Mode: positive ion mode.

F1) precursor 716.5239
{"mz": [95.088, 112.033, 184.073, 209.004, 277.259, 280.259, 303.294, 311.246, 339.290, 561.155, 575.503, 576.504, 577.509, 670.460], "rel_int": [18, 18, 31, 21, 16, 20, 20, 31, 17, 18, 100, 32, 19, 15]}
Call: Ion formula C39H75NO8P+; adduct and structure open. tR 7.9 min.

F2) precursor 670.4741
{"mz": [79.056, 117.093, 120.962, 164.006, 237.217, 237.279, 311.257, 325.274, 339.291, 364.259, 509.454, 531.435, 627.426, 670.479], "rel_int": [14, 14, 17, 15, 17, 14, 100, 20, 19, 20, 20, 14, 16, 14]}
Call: Not annotated. tR 8.6 min.

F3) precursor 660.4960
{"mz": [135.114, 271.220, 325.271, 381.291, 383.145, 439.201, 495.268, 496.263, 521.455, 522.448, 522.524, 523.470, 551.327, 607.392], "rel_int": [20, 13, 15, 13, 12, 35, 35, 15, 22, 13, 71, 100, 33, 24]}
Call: Ion formula probably C36H71NO7P+. Class: Glycerophospholipids. tR 9.1 min.
Peak assignments: 325.271 C20H37O3+; 521.455 C33H61O4+; 522.448 C32H60NO4+; 522.524 C34H68NO2+; 523.470 C33H63O4+

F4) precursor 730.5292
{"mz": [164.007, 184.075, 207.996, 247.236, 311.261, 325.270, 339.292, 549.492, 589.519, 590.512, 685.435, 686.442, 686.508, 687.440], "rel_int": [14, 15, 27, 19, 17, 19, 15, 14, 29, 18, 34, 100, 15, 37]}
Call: No confident match or formula. tR 9.2 min.

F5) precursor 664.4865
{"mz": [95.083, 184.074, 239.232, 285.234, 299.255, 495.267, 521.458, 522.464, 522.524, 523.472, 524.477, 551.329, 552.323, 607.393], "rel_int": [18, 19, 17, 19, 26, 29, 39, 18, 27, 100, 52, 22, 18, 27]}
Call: Ion formula probably C35H71NO8P+. tR 13.2 min.
Peak assignments: 184.074 C12H10NO+; 299.255 C18H35O3+; 521.458 C33H61O4+; 522.524 C34H68NO2+; 523.472 C33H63O4+

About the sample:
Species named by the depositors: Homo sapiens
MS platform: maXis
Preparation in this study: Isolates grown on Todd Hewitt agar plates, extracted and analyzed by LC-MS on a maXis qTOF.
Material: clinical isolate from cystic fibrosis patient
Medium: Todd Hewitt agar
Title: CF Strains Todd Hewitt Agar
MassIVE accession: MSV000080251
